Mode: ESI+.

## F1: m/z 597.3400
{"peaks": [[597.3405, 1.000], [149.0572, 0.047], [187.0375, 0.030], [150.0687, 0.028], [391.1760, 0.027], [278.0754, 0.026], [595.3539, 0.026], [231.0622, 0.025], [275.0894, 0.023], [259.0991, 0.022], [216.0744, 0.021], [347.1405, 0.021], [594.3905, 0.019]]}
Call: Tentative composition C33H50NaO8+. (p = 0.67). Elutes at 8.1 min.
Annotated peaks: 149.0572 = C7H10NaO2+; 187.0375 = C9H8NaO3+; 216.0744 = C11H13NaO3+•; 231.0622 = C11H12NaO4+; 278.0754 = C12H15NaO6+•; 391.1760 = C21H27O7+; 597.3405 = precursor

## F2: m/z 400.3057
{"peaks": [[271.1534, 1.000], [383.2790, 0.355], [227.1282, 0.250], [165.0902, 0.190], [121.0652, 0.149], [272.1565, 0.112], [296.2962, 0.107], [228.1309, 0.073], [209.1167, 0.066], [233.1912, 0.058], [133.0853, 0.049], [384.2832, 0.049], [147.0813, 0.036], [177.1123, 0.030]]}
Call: [M+NH4]+ of C22H38O5; best candidate, uncertain: Triton X-45(n=4), CC(C)(C)CC(C)(C)c1ccc(OCCOCCOCCOCCO)cc1. Class: Benzene and substituted derivatives. (p = 0.66). Elutes at 5.6 min.
Annotated peaks: 121.0652 = C8H9O+; 165.0902 = C10H13O2+; 209.1167 = C12H17O3+; 227.1282 = C12H19O4+; 271.1534 = C14H23O5+; 296.2962 = C19H38NO+; 383.2790 = C22H39O5+ loss of NH3
Possible structures for C22H38O5 [M+NH4]+ (probability): Triton X-45(n=4), CC(C)(C)CC(C)(C)c1ccc(OCCOCCOCCOCCO)cc1 66%; CCCCCC(C)(C)c1ccc(OCCOCCOCCOCCO)cc1 3%; none of these 31%

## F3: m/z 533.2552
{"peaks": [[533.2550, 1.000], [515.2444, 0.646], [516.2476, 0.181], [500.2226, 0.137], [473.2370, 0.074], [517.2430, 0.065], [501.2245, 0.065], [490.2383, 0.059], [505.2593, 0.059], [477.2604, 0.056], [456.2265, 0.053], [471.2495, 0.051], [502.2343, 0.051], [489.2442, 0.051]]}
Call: Tentative composition C33H33N4O3+. Class: Tetrapyrroles and derivatives. (p = 0.58). Elutes at 8.7 min.
Annotated peaks: 456.2265 = C28H30N3O3+ loss of C5H3N; 500.2226 = C32H28N4O2+•; 505.2593 = C32H33N4O2+ loss of CO; 515.2444 = C33H31N4O2+ loss of H2O; 533.2550 = precursor

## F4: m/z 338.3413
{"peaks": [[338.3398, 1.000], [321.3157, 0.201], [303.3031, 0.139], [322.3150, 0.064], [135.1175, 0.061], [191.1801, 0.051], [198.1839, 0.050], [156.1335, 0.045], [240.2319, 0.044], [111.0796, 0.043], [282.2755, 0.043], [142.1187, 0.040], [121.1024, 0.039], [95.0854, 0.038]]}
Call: Probably FA 22:1 amide, C22H43NO, as [M+H]+. (p = 0.75). Elutes at 10.1 min.
Annotated peaks: 95.0854 = C7H11+; 111.0796 = C7H11O+; 135.1175 = C10H15+; 198.1839 = C12H24NO+; 240.2319 = C15H30NO+ loss of C7H14; 303.3031 = C22H39+ loss of H2O + NH3; 321.3157 = C22H41O+ loss of NH3; 338.3398 = precursor

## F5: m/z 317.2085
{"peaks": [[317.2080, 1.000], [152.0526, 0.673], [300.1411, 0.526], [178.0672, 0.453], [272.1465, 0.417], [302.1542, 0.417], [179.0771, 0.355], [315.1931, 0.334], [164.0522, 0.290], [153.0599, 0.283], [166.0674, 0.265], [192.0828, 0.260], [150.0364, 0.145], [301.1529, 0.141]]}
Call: Tentative composition C18H30NaO3+. This scan alone may not settle the call. Some main peaks are unassigned, so the spectrum may be mixed. Elutes at 5.7 min.

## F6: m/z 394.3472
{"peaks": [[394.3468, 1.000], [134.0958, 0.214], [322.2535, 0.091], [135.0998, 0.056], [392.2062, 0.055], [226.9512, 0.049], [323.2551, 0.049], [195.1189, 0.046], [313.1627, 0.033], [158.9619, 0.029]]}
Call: The ion is C28H44N+. This scan alone may not settle the call. Elutes at 11.0 min.

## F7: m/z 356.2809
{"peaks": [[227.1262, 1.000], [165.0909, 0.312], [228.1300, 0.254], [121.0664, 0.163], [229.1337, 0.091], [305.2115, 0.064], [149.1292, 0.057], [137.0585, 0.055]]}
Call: Tentative composition C20H38NO4+. This scan alone may not settle the call. (p = 0.69). Elutes at 5.9 min.
Annotated peaks: 137.0585 = C8H9O2+; 165.0909 = C10H13O2+; 227.1262 = C12H19O4+
Possible structures for C20H34O4 [M+NH4]+ (probability): CC(C)(C)CC(C)(C)c1ccc(OCCOCCOCCO)cc1 39%; CCCCCC(C)(C)c1ccc(OCCOCCOCCO)cc1 4%; none of these 57%

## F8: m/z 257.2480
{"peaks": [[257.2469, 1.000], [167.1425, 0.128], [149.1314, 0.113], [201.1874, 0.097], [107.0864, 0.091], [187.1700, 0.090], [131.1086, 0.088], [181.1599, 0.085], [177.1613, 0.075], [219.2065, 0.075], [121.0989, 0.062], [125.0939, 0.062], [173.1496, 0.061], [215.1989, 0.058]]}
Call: Ion C16H33O2+, likely [M+H]+ of C16H32O2; structure open. Elutes at 8.7 min.

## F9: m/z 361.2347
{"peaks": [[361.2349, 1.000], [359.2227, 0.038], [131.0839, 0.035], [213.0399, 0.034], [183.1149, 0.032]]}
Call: Tentative composition C20H34NaO4+. This scan alone may not settle the call. Elutes at 6.0 min.

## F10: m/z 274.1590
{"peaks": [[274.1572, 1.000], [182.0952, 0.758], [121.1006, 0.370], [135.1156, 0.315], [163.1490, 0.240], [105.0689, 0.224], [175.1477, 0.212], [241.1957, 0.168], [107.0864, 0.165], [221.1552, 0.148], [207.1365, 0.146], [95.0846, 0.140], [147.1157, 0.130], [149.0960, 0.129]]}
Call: The ion is C20H20N+. This scan alone may not settle the call. Elutes at 6.9 min.

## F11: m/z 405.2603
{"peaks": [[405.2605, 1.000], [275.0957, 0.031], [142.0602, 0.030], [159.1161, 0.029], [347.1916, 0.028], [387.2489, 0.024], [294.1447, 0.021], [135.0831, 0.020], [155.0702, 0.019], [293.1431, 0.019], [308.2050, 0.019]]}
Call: Tentative composition C22H38NaO5+. This scan alone may not settle the call. (p = 0.76). Elutes at 5.8 min.
Annotated peaks: 155.0702 = C8H11O3+; 159.1161 = C12H15+; 387.2489 = C22H36NaO4+ loss of H2O; 405.2605 = precursor
Possible structures for C22H38O5 [M+Na]+ (probability): misoprostol, CCCCC(C)(O)CC=CC1C(O)CC(=O)C1CCCCCCC(=O)OC 25%; 15(R)-15-methyl Prostaglandin F2-alpha methyl ester, CCCCCC(C)(O)C=CC1C(O)CC(O)C1CC=CCCCC(=O)OC 4%; none of these 71%

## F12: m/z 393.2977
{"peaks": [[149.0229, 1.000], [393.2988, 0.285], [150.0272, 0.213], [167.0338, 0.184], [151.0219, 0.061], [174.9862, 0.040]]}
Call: Ion C22H42NaO4+, likely [M+Na]+ of C22H42O4; structure open. Elutes at 10.0 min.

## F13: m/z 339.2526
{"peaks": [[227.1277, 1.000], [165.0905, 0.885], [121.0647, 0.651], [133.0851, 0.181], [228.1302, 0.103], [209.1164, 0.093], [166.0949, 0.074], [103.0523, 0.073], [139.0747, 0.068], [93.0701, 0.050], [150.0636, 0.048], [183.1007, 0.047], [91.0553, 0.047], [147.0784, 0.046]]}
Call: [M+H]+ of C20H34O4; best candidate, uncertain: CC(C)(C)CC(C)(C)c1ccc(OCCOCCOCCO)cc1. (p = 0.67). Elutes at 5.5 min.
Annotated peaks: 93.0701 = C7H9+; 121.0647 = C8H9O+; 139.0747 = C8H11O2+; 165.0905 = C10H13O2+; 183.1007 = C10H15O3+; 209.1164 = C12H17O3+; 227.1277 = C12H19O4+
Possible structures for C20H34O4 [M+H]+ (probability): CC(C)(C)CC(C)(C)c1ccc(OCCOCCOCCO)cc1 67%; CCCCCC(C)(C)c1ccc(OCCOCCOCCO)cc1 3%; none of these 30%

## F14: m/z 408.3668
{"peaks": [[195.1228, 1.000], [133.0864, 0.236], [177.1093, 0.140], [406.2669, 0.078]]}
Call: Ion C22H50NO5+, likely [M+NH4]+ of C22H46O5; structure open. (p = 0.88). Elutes at 7.9 min.
Annotated peaks: 195.1228 = C8H19O5+
Possible structures for C22H46O5 [M+NH4]+ (probability): 2-[2-[2-(2-tetradecoxyethoxy)ethoxy]ethoxy]ethanol, CCCCCCCCCCCCCCOCCOCCOCCOCCO 28%; CCCCCCCCCCCCC(C)OCCOCCOCCOCCO (in silico) 4%; none of these 68%

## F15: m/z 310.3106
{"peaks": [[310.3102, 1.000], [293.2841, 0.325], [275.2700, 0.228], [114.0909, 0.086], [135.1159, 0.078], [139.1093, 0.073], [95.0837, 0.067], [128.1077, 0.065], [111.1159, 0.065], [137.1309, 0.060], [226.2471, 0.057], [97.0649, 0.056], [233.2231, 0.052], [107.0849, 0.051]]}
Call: Probably FA 20:1 amide, C20H39NO, as [M+H]+. Elutes at 9.1 min.

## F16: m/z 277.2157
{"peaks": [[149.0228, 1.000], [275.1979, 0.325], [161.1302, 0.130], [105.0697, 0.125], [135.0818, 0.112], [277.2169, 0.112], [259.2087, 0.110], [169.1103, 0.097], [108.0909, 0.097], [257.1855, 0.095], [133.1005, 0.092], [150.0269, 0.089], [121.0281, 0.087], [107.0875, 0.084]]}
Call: Tentative composition C18H29O2+. Some main peaks are unassigned, so the spectrum may be mixed. Elutes at 6.1 min.

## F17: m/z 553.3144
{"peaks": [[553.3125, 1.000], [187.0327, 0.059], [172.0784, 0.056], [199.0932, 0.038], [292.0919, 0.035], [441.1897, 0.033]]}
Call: The ion is C31H46NaO7+. Another ion of the same compound would help confirm this. Elutes at 8.2 min.

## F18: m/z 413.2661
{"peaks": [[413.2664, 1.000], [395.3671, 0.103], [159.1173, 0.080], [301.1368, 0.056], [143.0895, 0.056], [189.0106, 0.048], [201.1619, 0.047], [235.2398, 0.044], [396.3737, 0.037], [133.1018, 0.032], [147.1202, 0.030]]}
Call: Tentative composition C24H38NaO4+. Elutes at 10.0 min.

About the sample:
Organism: Cyanobacteria
Acquired on: maXis
Data set: Cyanobacteria Plate 32 33 34
Keywords: cyanobacterial extracts
